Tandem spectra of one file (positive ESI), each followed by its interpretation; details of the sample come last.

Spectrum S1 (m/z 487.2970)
263.0465 (349) C13H12O4P+ / 264.0508 (42) / 319.1092 (799) C17H20O4P+ / 320.1113 (117) / 337.1219 (28) / 375.1716 (999) C21H28O4P+ / 376.1748 (232) / 377.1750 (37) / 431.2360 (103) C25H36O4P+ (loss of C4H8) / 432.2405 (23)
Assignment: Tentatively CC(C)(C)c1cc2c(c(C(C)(C)C)c1)OP(=O)(O)Oc1c(cc(C(C)(C)C)cc1C(C)(C)C)C2 (C29H43O4P, [M+H]+). Class: Organic phosphoric acids and derivatives. It comes off at 461 s.
Chance of each structure for C29H43O4P [M+H]+: CC(C)(C)c1cc2c(c(C(C)(C)C)c1)OP(=O)(O)Oc1c(cc(C(C)(C)C)cc1C(C)(C)C)C2 (53%); CC(C)(C)c1ccc2c(C(C)(C)C)c1Cc1c(C(C)(C)C)ccc(c1C(C)(C)C)OP(=O)(O)O2 (4%); COP1(=O)Oc2c(cc(C(C)(C)C)cc2C(C)(C)C)-c2cc(C(C)(C)C)cc(C(C)(C)C)c2O1 (4%); CC(C)(C)c1cc2c(c(C(C)(C)C)c1)Cc1c(cc(C(C)(C)C)cc1C(C)(C)C)OP(=O)(O)O2 (4%); not listed (35%)

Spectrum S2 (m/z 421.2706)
81.0713 (88) / 83.0850 (34) / 85.1014 (116) C6H13+ / 95.0852 (89) C7H11+ / 98.9844 (376) H4O4P+ / 109.1017 (40) C8H13+ / 111.1180 (35) / 123.0837 (23) / 155.0102 (999) C3H8O5P+ / 156.0148 (56) / 169.0249 (24) / 267.2680 (33) / 339.2887 (23)
Assignment: C21H42O6P+; most likely C21H41O6P as [M+H]+. No structure assigned. It comes off at 468 s.

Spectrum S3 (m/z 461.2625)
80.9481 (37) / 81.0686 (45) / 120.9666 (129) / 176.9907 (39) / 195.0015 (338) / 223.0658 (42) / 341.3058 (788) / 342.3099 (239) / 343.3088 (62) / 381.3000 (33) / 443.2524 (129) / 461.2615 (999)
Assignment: Ion formula C21H43NaO7P+; adduct and structure open. It comes off at 469 s.

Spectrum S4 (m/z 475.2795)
113.0181 (44) / 134.9818 (239) CH5NaO4P+ / 176.9926 (60) C3H7NaO5P+ / 209.0194 (269) C4H11NaO6P+ / 341.3044 (480) C21H41O3+ / 342.3120 (179) / 381.2987 (62) C21H42NaO4+ (loss of CH3O3P) / 426.3042 (125) / 427.3015 (52) / 443.2490 (63) / 457.2686 (39) C22H43NaO6P+ (loss of H2O) / 472.3674 (70) / 473.3705 (65) / 475.2774 (999) C22H45NaO7P+ precursor
Assignment: Tentatively CCCCCCCCCCCCCCCCCC(=O)OCC(O)COP(=O)(O)OC or a related isomer (C22H45O7P, [M+Na]+). Class: Glycerophospholipids. It comes off at 498 s.
Chance of each structure for C22H45O7P [M+Na]+: CCCCCCCCCCCCCCCCCC(=O)OCC(O)COP(=O)(O)OC (57%); CCCCCCCCCCCCCCCCCC(=O)OC(CO)COP(=O)(O)OC (in silico) (4%); not listed (39%)

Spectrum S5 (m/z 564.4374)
67.0543 (26) / 86.0981 (104) / 95.0868 (26) / 104.1076 (999) C5H14NO+ / 105.1127 (28) / 124.9991 (136) C2H6O4P+ / 166.0620 (32) / 184.0736 (651) C5H15NO4P+ / 185.0769 (69) / 339.2563 (27) / 392.3915 (31) / 413.3080 (38) / 423.3859 (99) C27H51O3+ / 424.3845 (33) / 426.3193 (32) / 561.1279 (38) / 561.4224 (39) / 561.5343 (57) / 562.5238 (35) / 564.4382 (946) C30H63NO6P+ precursor
Assignment: A weak lead: LPC O-22:1, C30H62NO6P, [M+H]+. It comes off at 512 s.

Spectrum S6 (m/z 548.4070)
95.0838 (21) / 98.9846 (38) / 155.0107 (102) C3H8O5P+ / 250.2495 (21) / 264.2651 (21) / 278.2859 (31) / 376.3936 (999) C26H50N+ / 377.3978 (323) / 394.4038 (321) C26H52NO+ / 395.4059 (174) / 396.4184 (26) / 474.3718 (83) C26H53NO4P+ (loss of C3H6O2) / 475.3754 (32) / 530.3944 (116) C29H57NO5P+ (loss of H2O) / 531.4030 (60) / 545.5039 (22) / 548.4065 (299) C29H59NO6P+ precursor
Assignment: Likely the lipid LPE O-24:2 (C29H58NO6P, [M+H]+). It comes off at 524 s.

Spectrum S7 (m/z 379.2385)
184.8959 (29) / 223.0924 (43) / 225.0771 (31) / 235.0843 (24) / 238.0752 (32) / 248.0692 (27) / 250.0876 (25) / 251.0814 (999) C15H11N2O2+ / 252.0846 (221) / 253.0911 (33) / 291.1548 (23) / 308.1518 (536) / 309.1537 (142) / 310.1588 (28) / 379.2392 (149) C24H31N2O2+ precursor
Assignment: Tentatively 1,4-bis(pentylamino)anthracene-9,10-dione, CCCCCNc1ccc(NCCCCC)c2c1C(=O)c1ccccc1C2=O (C24H30N2O2, [M+H]+). Class: Anthracenes. It comes off at 536 s.
Chance of each structure for C24H30N2O2 [M+H]+: 1,4-bis(pentylamino)anthracene-9,10-dione, CCCCCNc1ccc(NCCCCC)c2c1C(=O)c1ccccc1C2=O (51%); 1,4-bis(3-methylbutylamino)anthracene-9,10-dione, CC(C)CCNc1ccc(NCCC(C)C)c2c1C(=O)c1ccccc1C2=O (10%); not listed (39%)

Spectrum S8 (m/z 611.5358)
96.0443 (26) / 115.0868 (127) C5H11N2O+ / 116.0717 (27) / 126.0552 (92) C6H8NO2+ / 138.0551 (700) C7H8NO2+ / 139.0584 (44) / 144.0656 (86) C6H10NO3+ / 168.0656 (200) C8H10NO3+ / 186.0763 (82) C8H12NO4+ / 204.0866 (125) C8H14NO5+ / 252.2692 (117) C17H34N+ / 264.2686 (999) C18H34N+ / 265.2723 (159) / 282.2786 (129) C18H36NO+ / 351.3004 (76) C21H39N2O2+ / 352.2880 (31) / 369.3108 (67) C21H41N2O3+ / 502.4962 (52) C34H64NO+ / 504.5111 (31) / 520.5076 (133) C34H66NO2+ (loss of C2H5NO3) / 521.5112 (35) / 611.5350 (61) C36H71N2O5+ precursor
Assignment: Best ion formula, uncertain: C36H71N2O5+. It comes off at 540 s.
Chance of each structure for C36H70N2O5 [M+H]+: CCCCCCCCCCCCCC(CC(=O)NC(CCCN)C(=O)O)OC(=O)CCCCCCCCCCCC(C)C (in silico) (8%); CC(C)CCCCCCCCCCCC(=O)OC(CCCCCCCCCCC(C)C)CC(=O)NC(CCCN)C(=O)O (in silico) (6%); not listed (86%)

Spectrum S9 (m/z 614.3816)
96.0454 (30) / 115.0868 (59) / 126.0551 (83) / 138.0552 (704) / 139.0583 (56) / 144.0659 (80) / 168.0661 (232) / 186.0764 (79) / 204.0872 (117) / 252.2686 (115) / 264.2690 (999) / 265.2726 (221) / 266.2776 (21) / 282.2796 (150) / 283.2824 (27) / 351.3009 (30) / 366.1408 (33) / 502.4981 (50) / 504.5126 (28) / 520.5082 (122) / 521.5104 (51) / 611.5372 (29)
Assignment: Fragments with one fitting formula: 144.0659 C6H10NO3+, 115.0868 C5H11N2O+. No formula scored well. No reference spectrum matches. It comes off at 540 s.

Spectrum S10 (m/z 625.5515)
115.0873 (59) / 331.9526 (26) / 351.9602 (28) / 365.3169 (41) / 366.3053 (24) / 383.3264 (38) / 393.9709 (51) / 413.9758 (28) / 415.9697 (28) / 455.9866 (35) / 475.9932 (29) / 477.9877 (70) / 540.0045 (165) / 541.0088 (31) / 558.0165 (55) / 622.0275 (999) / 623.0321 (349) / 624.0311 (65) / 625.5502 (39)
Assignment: Ion formula C37H73N2O5+; adduct and structure open. Much of the strong signal is not assigned to this ion. It comes off at 551 s.

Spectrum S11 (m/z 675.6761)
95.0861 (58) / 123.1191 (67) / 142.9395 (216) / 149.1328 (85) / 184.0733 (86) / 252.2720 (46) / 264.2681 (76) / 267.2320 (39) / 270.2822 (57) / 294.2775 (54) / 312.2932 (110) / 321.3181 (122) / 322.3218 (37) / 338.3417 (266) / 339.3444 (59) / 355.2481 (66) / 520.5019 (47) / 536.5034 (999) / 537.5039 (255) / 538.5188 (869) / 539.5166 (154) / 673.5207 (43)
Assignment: Ion formula C44H87N2O2+; adduct and structure open. This scan alone may not settle the call. Much of the strong signal is not assigned to this ion. It comes off at 555 s.

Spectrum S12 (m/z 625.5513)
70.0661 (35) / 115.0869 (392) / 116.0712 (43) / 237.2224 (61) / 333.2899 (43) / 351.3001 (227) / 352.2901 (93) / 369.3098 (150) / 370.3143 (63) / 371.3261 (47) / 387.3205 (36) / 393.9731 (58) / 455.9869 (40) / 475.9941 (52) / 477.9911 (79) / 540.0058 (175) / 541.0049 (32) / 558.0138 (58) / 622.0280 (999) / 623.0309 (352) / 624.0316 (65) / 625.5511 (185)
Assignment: Ion formula C37H73N2O5+; adduct and structure open. Much of the strong signal is not assigned to this ion. It comes off at 557 s.

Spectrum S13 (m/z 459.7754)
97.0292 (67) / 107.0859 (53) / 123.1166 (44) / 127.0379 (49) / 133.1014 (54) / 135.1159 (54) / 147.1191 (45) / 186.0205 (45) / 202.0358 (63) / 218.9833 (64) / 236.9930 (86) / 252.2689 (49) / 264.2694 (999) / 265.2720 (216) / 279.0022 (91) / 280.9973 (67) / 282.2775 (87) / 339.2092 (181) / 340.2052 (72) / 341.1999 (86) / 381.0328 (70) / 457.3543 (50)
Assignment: Fragments with one fitting formula: 133.1014 C10H13+, 107.0859 C8H11+. No formula scored well. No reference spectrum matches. It comes off at 569 s.

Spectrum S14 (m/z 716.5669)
184.0735 (151) / 252.2686 (235) C17H34N+ / 253.2727 (42) / 264.2688 (999) C18H34N+ / 265.2720 (213) / 272.2595 (46) C16H34NO2+ / 282.2793 (142) C18H36NO+ / 283.2830 (34) / 493.3466 (24) / 506.4921 (86) C33H64NO2+ / 507.4964 (40) / 518.4929 (225) C34H64NO2+ / 519.4950 (86) / 520.5052 (56) / 521.5107 (21) / 536.5030 (128) C34H66NO3+ / 537.5048 (53) / 575.5021 (208) C37H67O4+ / 576.5057 (98) / 577.5101 (22) / 698.5565 (55) C40H76NO8+ (loss of H2O) / 699.5555 (28)
Assignment: A weak lead: HexCer 34:1;O3, C40H77NO9, [M+H]+. It comes off at 580 s.

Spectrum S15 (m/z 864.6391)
184.0739 (76) / 252.2680 (49) C17H34N+ / 256.2629 (114) C16H34NO+ / 264.2684 (188) C18H34N+ / 265.2718 (49) / 266.2863 (83) C18H36N+ / 282.2775 (39) / 284.2956 (294) C18H38NO+ / 285.2985 (48) / 302.3048 (150) C18H40NO2+ / 387.2691 (33) / 493.3551 (39) / 502.4935 (32) / 504.5148 (44) C34H66NO+ / 520.5113 (134) C34H66NO2+ / 521.5118 (44) / 522.5236 (999) C34H68NO2+ / 523.5276 (353) / 524.5302 (87) / 540.5347 (705) C34H70NO3+ / 541.5359 (249) / 542.5311 (34)
Assignment: A weak lead: Hex2Cer 34:0;O2, C46H89NO13, [M+H]+. It comes off at 581 s.

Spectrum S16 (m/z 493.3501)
69.0698 (53) C5H9+ / 96.0890 (43) / 109.1029 (75) / 127.1123 (344) C8H15O+ / 141.0924 (50) C8H13O2+ / 197.0806 (38) C10H13O4+ / 228.2302 (58) / 250.2513 (44) / 262.2515 (716) / 263.2538 (187) / 280.2662 (60) / 299.2191 (41) C15H32NaO4+ / 321.2019 (50) C17H30NaO4+ / 327.2525 (779) / 328.2549 (82) / 349.2371 (334) C19H34NaO4+ / 350.2383 (96) / 355.2826 (76) / 365.1629 (44) / 377.2680 (52) C21H38NaO4+ / 490.4597 (38) / 493.3487 (999) C27H50NaO6+ precursor
Assignment: Best ion formula, uncertain: C27H50NaO6+. It comes off at 581 s.

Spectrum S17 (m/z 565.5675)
281.2957 (177) C18H37N2+ / 282.2797 (978) C18H36NO+ / 283.2834 (206) / 285.2420 (39) / 299.3061 (244) C18H39N2O+ / 300.3088 (59) / 309.3272 (169) C20H41N2+ / 310.3113 (999) C20H40NO+ / 311.2576 (41) / 311.3138 (237) / 312.3173 (24) / 313.2752 (52) / 327.3372 (236) C20H43N2O+ / 328.3402 (48) / 549.4854 (31) / 565.5668 (86) C36H73N2O2+ precursor
Assignment: Likely N-[2-(hexadecanoylamino)ethyl]octadecanamide, CCCCCCCCCCCCCCCCCC(=O)NCCNC(=O)CCCCCCCCCCCCCCC or a close isomer (C36H72N2O2, [M+H]+). Class: Fatty Acyls. It comes off at 592 s.
Chance of each structure for C36H72N2O2 [M+H]+: N-[2-(hexadecanoylamino)ethyl]octadecanamide, CCCCCCCCCCCCCCCCCC(=O)NCCNC(=O)CCCCCCCCCCCCCCC (73%); not listed (27%)

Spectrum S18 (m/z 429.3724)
135.0816 (41) C9H11O+ / 137.0964 (33) / 139.0740 (54) / 149.0958 (96) C10H13O+ / 163.1125 (126) C11H15O+ / 165.0915 (999) C10H13O2+ / 166.0951 (94) / 175.1142 (37) / 177.0917 (154) C11H13O2+ / 177.1261 (54) / 178.0967 (31) / 191.1086 (116) / 192.1108 (49) / 201.1271 (34) / 204.1147 (35) / 205.1220 (158) C13H17O2+ / 215.1415 (27) / 219.1367 (82) C14H19O2+ / 233.1530 (36) / 427.2708 (28) / 427.3015 (30) / 429.3738 (138) C29H49O2+ precursor
Assignment: C29H49O2+; most likely C29H48O2 as [M+H]+. No structure assigned. Class: Prenol lipids. It comes off at 594 s.
Chance of each structure for C29H48O2 [M+H]+: C=C(C)CCCC(C)CCCC(C)CCCC1(C)CCc2c(C)c(O)c(C)c(C)c2O1 (30%); C=C(C)C(CCC(C)CCCC(C)C)CCC1(C)CCc2c(C)c(O)c(C)c(C)c2O1 (3%); not listed (67%)

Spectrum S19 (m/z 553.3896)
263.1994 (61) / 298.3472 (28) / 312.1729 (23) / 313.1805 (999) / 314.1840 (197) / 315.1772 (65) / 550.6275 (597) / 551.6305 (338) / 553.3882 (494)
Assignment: Best ion formula, uncertain: C30H58NaO5S+. It comes off at 599 s.

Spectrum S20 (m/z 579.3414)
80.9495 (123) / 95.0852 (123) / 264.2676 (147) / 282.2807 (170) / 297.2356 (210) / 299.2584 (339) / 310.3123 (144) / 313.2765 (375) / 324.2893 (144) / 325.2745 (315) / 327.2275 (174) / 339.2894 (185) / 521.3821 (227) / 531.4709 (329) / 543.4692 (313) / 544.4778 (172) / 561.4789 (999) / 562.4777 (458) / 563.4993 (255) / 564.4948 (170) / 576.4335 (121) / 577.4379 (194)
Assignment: No formula scored well. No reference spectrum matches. It comes off at 607 s.

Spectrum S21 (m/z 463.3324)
239.0813 (171) C14H11N2O2+ / 240.0850 (25) / 251.0819 (999) C15H11N2O2+ / 252.0862 (208) / 253.0908 (33) / 294.1386 (20) / 322.1692 (26) / 350.1989 (335) / 351.2068 (481) C22H27N2O2+ / 352.2108 (121) / 363.2065 (35) / 463.3320 (311) C30H43N2O2+ precursor
Assignment: Tentatively 1,4-bis(octylamino)anthracene-9,10-dione, CCCCCCCCNc1ccc(NCCCCCCCC)c2c1C(=O)c1ccccc1C2=O or a related isomer (C30H42N2O2, [M+H]+). Class: Anthracenes. It comes off at 611 s.
Chance of each structure for C30H42N2O2 [M+H]+: 1,4-bis(octylamino)anthracene-9,10-dione, CCCCCCCCNc1ccc(NCCCCCCCC)c2c1C(=O)c1ccccc1C2=O (26%); 1,4-bis(2-ethylhexylamino)anthracene-9,10-dione, CCCCC(CC)CNc1ccc(NCC(CC)CCCC)c2c1C(=O)c1ccccc1C2=O (26%); not listed (48%)

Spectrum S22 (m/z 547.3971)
95.0855 (18) C7H11+ / 99.0812 (59) C6H11O+ / 127.1107 (21) C8H15O+ / 135.1202 (19) / 149.1335 (17) C11H17+ / 243.1600 (224) C13H23O4+ / 244.1608 (19) / 265.1423 (120) / 265.2534 (38) C18H33O+ / 298.3426 (23) / 409.3315 (127) / 410.3297 (21) / 431.3093 (37) / 432.3209 (22) / 437.3600 (235) / 438.3669 (91) / 439.3709 (25) / 459.3471 (95) / 460.3562 (22) / 545.3967 (39) / 545.4550 (17) / 547.3978 (999) C31H56NaO6+ precursor
Assignment: Best ion formula, uncertain: C31H56NaO6+. It comes off at 613 s.

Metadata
Sample origin: Homo sapiens
Acquired on: maXis
Preparation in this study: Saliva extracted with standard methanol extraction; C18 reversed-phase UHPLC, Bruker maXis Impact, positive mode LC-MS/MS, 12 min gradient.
Sample: material: saliva; time: time point 4; extract: methanol
Title: SEED - Saliva Metabolomics
